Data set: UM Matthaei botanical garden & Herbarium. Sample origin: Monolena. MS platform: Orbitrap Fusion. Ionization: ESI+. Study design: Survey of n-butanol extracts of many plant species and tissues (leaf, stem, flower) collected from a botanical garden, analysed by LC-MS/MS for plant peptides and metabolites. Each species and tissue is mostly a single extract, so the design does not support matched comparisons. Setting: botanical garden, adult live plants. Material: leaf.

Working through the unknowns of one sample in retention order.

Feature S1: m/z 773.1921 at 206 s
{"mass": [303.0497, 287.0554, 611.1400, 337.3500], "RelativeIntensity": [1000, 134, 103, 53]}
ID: Likely formula C36H37O19 ([M]+, ion C36H37O19+). Class: Flavonoids.
Ranked candidates for C36H37O19 [M]+: 0.10 O=C(C=Cc1ccc(O)cc1)OCC1OC(Oc2cc3c(OC4OC(CO)C(O)C(O)C4O)cc(O)cc3[o+]c2-c2cc(O)c(O)c(O)c2)C(O)C(O)C1O; 0.90 none of these
Assigned peaks: 611.1400 C30H27O14+; 303.0497 C15H11O7+; 287.0554 C15H11O6+

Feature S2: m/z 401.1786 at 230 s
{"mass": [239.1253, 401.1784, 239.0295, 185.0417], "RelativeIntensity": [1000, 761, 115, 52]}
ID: Tentative composition C17H30NaO9+.
Assigned peaks: 401.1784 precursor; 239.1253 C11H20NaO4+; 185.0417 C6H10NaO5+

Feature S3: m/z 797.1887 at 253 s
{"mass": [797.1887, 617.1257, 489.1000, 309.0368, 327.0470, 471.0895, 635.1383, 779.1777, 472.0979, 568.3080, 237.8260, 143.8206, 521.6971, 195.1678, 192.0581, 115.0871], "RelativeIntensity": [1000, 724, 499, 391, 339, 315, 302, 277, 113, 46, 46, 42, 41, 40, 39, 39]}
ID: Tentatively O=C(C=Cc1ccc(O)cc1)OCC1OC(OC2=C(c3cc(O)c(O)c(O)c3)OC3C=C(O)C=C(OC4OC(CO)C(O)C(O)C4O)C3=C2)C(O)C(O)C1O or a related isomer (C36H38O19, [M+Na]+). Class: Cinnamic acids and derivatives.
Assigned peaks: 797.1887 precursor; 779.1777 C36H36NaO18+ (loss of H2O); 635.1383 C30H28NaO14+; 617.1257 C30H26NaO13+; 489.1000 C21H22NaO12+; 471.0895 C21H20NaO11+; 327.0470 C15H12NaO7+; 309.0368 C15H10NaO6+

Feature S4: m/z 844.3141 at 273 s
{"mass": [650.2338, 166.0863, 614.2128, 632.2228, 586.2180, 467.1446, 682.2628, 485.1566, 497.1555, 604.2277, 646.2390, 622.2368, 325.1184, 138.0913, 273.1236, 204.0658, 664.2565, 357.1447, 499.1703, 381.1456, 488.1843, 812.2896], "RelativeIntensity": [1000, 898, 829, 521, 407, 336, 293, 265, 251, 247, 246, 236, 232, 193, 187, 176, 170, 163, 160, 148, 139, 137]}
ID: Losses from the precursor: CH4O to 812.2896, C6H10O5 to 682.2628.

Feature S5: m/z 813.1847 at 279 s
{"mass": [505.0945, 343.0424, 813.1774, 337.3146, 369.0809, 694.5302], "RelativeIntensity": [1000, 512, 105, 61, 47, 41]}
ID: Tentative composition C36H38NaO20+.
Assigned peaks: 813.1774 precursor; 505.0945 C21H22NaO13+; 343.0424 C15H12NaO8+

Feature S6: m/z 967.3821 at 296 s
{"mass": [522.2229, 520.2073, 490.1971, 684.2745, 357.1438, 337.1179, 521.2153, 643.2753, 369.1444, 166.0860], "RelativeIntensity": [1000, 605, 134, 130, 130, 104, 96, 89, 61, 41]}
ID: Tentative composition C47H59N4O18+. This scan alone may not settle the call. Much of the strong signal is not assigned to this ion.

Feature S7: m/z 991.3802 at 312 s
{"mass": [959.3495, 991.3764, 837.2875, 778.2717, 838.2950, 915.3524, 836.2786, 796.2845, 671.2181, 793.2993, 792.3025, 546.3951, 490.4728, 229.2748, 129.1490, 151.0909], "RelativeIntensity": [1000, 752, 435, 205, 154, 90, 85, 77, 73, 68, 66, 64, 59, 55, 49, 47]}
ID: Likely formula C47H60N4O18 ([M+Na]+, ion C47H60N4NaO18+). Class: Tetrapyrroles and derivatives. This ion alone may not settle the call.
Assigned peaks: 991.3764 precursor; 959.3495 C46H56N4NaO17+ (loss of CH4O); 546.3951 C36H52NO3+

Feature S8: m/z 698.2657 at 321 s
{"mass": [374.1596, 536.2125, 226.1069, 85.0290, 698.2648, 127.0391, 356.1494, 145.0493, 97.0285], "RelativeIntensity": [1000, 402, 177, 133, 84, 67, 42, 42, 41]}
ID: Likely formula C32H43NO16 ([M+H]+, ion C32H44NO16+).
Assigned peaks: 698.2648 precursor; 536.2125 C26H34NO11+; 374.1596 C20H24NO6+; 356.1494 C20H22NO5+; 226.1069 C11H16NO4+; 145.0493 C6H9O4+; 127.0391 C6H7O3+; 97.0285 C5H5O2+; 85.0290 C4H5O2+

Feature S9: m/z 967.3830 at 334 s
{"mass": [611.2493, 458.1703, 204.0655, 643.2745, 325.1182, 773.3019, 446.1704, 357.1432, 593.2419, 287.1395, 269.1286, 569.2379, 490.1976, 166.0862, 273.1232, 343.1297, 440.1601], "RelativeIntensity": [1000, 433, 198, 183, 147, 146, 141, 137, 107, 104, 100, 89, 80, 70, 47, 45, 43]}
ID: Likely formula C47H58N4O18 ([M+H]+, ion C47H59N4O18+). Class: Tetrapyrroles and derivatives.
Ranked candidates for C47H58N4O18 [M+H]+: 0.16 C=CC1=C(C)C(=Cc2[nH]c(C3c4[nH]c(Cc5[nH]c(C=O)c(C)c5CCOC5OC(CO)C(O)C(O)C5O)c(C)c4C(=O)C3C(=O)OC)c(CCC(=O)OC3OC(CO)C(O)C(O)C3O)c2C)NC1=O (in silico); 0.84 none of these
Assigned peaks: 490.1976 C27H28N3O6+; 458.1703 C26H24N3O5+; 446.1704 C25H24N3O5+; 357.1432 C19H21N2O5+; 343.1297 C18H19N2O5+; 325.1182 C18H17N2O4+; 287.1395 C16H19N2O3+; 273.1232 C15H17N2O3+; 269.1286 C16H17N2O2+; 204.0655 C11H10NO3+; 166.0862 C9H12NO2+

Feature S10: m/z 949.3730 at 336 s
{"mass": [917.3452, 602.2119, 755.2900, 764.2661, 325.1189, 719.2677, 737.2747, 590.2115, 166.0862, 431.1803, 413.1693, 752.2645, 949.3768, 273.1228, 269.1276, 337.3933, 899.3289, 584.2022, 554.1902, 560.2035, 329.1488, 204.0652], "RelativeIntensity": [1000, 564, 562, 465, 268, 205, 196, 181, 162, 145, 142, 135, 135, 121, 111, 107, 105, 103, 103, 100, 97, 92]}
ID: Tentative composition C47H57N4O17+. This ion alone may not settle the call.
Assigned peaks: 949.3768 precursor; 917.3452 C46H53N4O16+ (loss of CH4O); 764.2661 C38H42N3O14+; 752.2645 C37H42N3O14+; 602.2119 C32H32N3O9+; 584.2022 C32H30N3O8+; 560.2035 C30H30N3O8+; 413.1693 C22H25N2O6+; 329.1488 C18H21N2O4+; 325.1189 C18H17N2O4+; 273.1228 C15H17N2O3+; 269.1276 C16H17N2O2+; 204.0652 C11H10NO3+; 166.0862 C9H12NO2+

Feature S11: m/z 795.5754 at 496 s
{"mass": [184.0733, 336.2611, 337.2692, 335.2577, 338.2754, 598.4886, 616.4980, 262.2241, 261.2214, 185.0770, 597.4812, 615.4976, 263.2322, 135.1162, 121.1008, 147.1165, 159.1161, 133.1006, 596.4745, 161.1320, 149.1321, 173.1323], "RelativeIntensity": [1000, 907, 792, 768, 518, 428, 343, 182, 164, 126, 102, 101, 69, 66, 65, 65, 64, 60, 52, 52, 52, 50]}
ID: Small ions: 161.1320 C12H17+, 149.1321 C11H17+, 147.1165 C11H15+, 135.1162 C10H15+, 133.1006 C10H13+, 121.1008 C9H13+.
